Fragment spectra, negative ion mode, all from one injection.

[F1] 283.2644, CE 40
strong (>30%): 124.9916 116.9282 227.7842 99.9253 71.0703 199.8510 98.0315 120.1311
Best ion formula, uncertain: C18H35O2-. Some main peaks are unassigned, so the spectrum may be mixed. tR 4.8 min.

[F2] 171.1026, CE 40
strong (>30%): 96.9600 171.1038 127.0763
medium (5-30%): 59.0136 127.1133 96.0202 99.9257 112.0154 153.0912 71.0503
Best ion formula, uncertain: C9H15O3-. Possibly formed in the source. The spectrum may be mixed. tR 4.8 min.

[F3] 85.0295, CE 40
strong (>30%): 85.0295 [precursor]
medium (5-30%): 55.0187 [C3H3O- (loss of CH2O)] 65.0015 57.0344 [C3H5O- (loss of CO)]
C4H5O2-; most likely C4H6O2 as [M-H]-. No structure assigned. Estimated probability 0.89. tR 4.8 min.
Possible structures for C4H6O2 [M-H]- (probability): 3-methyl-2H-oxet-4-ol, CC1=C(O)OC1 (0.08); Cyclopropane carboxylic acid, O=C(O)C1CC1 (0.06); something else (0.86)

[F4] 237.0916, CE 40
strong (>30%): 237.0925 [precursor] 79.9573
medium (5-30%): 193.1352
weak (<5%): 106.9812 [C2H3O3S-] 158.8938 150.1295 102.9321 80.9652 [HO3S-] 117.9192 159.8944 219.8615 218.8594 222.1531 116.9291
C8H17N2O4S-; most likely C8H18N2O4S as [M-H]-. No structure assigned. Class: Diazinanes. A better scan would help confirm this. Estimated probability 0.93. The spectrum may be mixed. tR 4.8 min.
Possible structures for C8H18N2O4S [M-H]- (probability): 4-(2-Hydroxyethyl)-1-piperazineethanesulfonic acid, O=S(=O)(O)CCN1CCN(CCO)CC1 (0.40); something else (0.60)

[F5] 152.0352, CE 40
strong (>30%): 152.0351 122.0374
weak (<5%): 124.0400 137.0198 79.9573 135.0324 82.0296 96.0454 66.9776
Ion formula C7H6NO3-; adduct and structure open. tR 4.8 min.

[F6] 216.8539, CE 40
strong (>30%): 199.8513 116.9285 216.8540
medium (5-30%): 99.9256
Likely inorganic or metal-containing ion. Estimated probability 0.80. tR 4.8 min.

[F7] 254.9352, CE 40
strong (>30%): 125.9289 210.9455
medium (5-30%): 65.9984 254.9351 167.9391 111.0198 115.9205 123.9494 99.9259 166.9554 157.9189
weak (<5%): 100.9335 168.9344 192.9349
Likely inorganic or metal-containing ion. Estimated probability 0.80. The spectrum may be mixed. tR 4.8 min.

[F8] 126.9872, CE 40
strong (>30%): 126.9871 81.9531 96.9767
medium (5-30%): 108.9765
Likely inorganic or metal-containing ion. Estimated probability 0.80. tR 4.8 min.

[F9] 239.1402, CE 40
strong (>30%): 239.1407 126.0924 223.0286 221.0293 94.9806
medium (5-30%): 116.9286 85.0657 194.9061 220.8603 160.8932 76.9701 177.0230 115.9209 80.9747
No confident match or formula. The spectrum may be mixed. tR 4.8 min.

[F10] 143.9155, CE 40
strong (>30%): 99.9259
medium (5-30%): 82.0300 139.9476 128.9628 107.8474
Likely inorganic or metal-containing ion. Estimated probability 0.65. The spectrum may be mixed. tR 4.9 min.

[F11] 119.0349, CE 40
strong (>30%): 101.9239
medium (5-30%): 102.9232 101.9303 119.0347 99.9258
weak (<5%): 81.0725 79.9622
Likely inorganic or metal-containing ion. Estimated probability 0.80. The spectrum may be mixed. tR 4.9 min.

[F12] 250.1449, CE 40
strong (>30%): 250.1452 [precursor]
medium (5-30%): 178.0504 [C9H8NO3- (loss of C5H12)]
weak (<5%): 218.1183 [C13H16NO2- (loss of CH4O)] 166.0549 234.1142 [C13H16NO3- (loss of CH4)] 93.0345 [C6H5O-] 143.9625 99.9257 68.9898 102.8711
C14H20NO3-; most likely C14H21NO3 as [M-H]-. No structure assigned. Estimated probability 0.86. tR 4.9 min.

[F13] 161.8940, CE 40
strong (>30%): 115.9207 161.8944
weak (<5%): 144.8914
Likely inorganic or metal-containing ion. Estimated probability 0.80. The spectrum may be mixed. tR 4.9 min.

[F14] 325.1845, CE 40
strong (>30%): 325.1849 [precursor] 183.0122 [C8H7O3S-]
medium (5-30%): 197.0280 [C9H9O3S-] 184.0202 [C8H8O3S-•]
weak (<5%): 198.0356 79.9570 216.8527 124.9909 105.9366 56.0875 127.8952
Tentatively 4-dodecan-6-ylbenzenesulfonic acid, CCCCCCC(CCCCC)c1ccc(S(=O)(=O)O)cc1 or a related isomer (C18H30O3S, [M-H]-). Estimated probability 0.52. tR 4.9 min.
Possible structures for C18H30O3S [M-H]- (probability): 4-dodecan-3-ylbenzenesulfonic acid, CCCCCCCCCC(CC)c1ccc(S(=O)(=O)O)cc1 (0.30); 4-dodecan-2-ylbenzenesulfonic acid, CCCCCCCCCCC(C)c1ccc(S(=O)(=O)O)cc1 (0.09); 4-dodecan-6-ylbenzenesulfonic acid, CCCCCCC(CCCCC)c1ccc(S(=O)(=O)O)cc1 (0.03); 4-(4,6,8-trimethylnonan-3-yl)benzenesulfonic acid, CCC(c1ccc(S(=O)(=O)O)cc1)C(C)CC(C)CC(C)C (0.03); something else (0.55)

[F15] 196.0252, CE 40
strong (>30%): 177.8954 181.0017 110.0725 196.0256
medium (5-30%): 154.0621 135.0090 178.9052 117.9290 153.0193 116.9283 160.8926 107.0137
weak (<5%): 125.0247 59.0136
Ion formula C8H6NO5-; adduct and structure open. The spectrum may be mixed. tR 4.9 min.

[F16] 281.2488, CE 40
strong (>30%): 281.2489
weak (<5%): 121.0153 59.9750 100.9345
Best ion formula, uncertain: C18H33O2-. tR 4.9 min.

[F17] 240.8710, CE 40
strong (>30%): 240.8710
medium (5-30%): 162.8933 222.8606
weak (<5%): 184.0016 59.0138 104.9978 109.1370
Likely inorganic or metal-containing ion. Estimated probability 0.80. The spectrum may be mixed. tR 4.9 min.

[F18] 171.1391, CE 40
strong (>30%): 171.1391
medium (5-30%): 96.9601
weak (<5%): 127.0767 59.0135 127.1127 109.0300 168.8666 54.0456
C10H19O2-; most likely C10H20O2 as [M-H]-. No structure assigned. tR 4.9 min.

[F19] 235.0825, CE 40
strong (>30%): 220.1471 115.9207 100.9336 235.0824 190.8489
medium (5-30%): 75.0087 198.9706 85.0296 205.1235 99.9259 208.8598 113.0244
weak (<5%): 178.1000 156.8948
C9H15O7-; most likely C9H16O7 as [M-H]-. No structure assigned. Some main peaks are unassigned, so the spectrum may be mixed. The spectrum may be mixed. tR 4.9 min.

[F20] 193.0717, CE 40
strong (>30%): 174.9009 59.0137 [C2H3O2-] 101.0243 [C4H5O3- (loss of C3H8O3)] 71.0138 [C3H3O2-]
medium (5-30%): 93.0346 [C6H5O-] 85.0294 [C4H5O2-] 137.0244 113.0246 [C5H5O3- (loss of C2H8O3)] 73.0295 [C3H5O2-] 193.0708 [precursor] 175.9077 114.9341 105.0556 [C4H9O3- (loss of C3H4O3)] 157.8981
Ion formula C7H13O6-; adduct and structure open. Class: Organooxygen compounds. Estimated probability 1.00. tR 4.9 min.

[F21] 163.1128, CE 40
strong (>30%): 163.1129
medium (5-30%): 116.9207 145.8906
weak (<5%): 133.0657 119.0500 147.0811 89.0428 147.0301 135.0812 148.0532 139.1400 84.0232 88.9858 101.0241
C11H15O-; most likely C11H16O as [M-H]-. No structure assigned. The spectrum may be mixed. tR 4.9 min.

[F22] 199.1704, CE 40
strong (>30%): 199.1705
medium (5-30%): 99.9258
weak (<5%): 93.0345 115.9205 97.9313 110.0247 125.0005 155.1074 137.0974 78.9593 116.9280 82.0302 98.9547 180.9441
Ion formula C12H23O2-; adduct and structure open. tR 4.9 min.

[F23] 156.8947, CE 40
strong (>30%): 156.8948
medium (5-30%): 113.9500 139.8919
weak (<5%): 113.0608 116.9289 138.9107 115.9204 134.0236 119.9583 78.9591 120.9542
Likely inorganic or metal-containing ion. Estimated probability 0.80. The spectrum may be mixed. tR 4.9 min.

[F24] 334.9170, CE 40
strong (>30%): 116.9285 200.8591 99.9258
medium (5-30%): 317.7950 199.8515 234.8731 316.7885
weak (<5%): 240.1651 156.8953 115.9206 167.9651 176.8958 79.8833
Likely inorganic or metal-containing ion. Estimated probability 0.80. tR 4.9 min.

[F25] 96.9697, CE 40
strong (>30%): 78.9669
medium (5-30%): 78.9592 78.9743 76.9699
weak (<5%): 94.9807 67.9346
Likely inorganic or metal-containing ion. Estimated probability 0.80. The spectrum may be mixed. tR 4.9 min.

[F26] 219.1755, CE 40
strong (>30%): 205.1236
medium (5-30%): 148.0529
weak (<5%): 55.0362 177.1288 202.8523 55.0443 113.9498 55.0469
Best ion formula, uncertain: C15H23O-. Some main peaks are unassigned, so the spectrum may be mixed. tR 5.0 min.

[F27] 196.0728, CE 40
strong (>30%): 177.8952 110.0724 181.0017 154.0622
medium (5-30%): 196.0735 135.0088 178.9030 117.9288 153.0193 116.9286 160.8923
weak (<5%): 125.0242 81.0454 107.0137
Ion formula C8H10N3O3-; adduct and structure open. The spectrum may be mixed. tR 5.0 min.

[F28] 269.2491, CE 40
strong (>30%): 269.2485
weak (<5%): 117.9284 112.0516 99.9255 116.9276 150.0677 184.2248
Best ion formula, uncertain: C17H33O2-. A better scan would help confirm this. tR 5.0 min.

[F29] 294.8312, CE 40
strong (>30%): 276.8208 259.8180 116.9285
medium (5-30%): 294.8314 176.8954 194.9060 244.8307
Likely inorganic or metal-containing ion. Estimated probability 0.80. tR 5.0 min.

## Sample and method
Acquired on: Thermo Q Exactive HF-X Orbitrap
Method: negative ion data-dependent MS/MS
Run type: pooled QC
Sample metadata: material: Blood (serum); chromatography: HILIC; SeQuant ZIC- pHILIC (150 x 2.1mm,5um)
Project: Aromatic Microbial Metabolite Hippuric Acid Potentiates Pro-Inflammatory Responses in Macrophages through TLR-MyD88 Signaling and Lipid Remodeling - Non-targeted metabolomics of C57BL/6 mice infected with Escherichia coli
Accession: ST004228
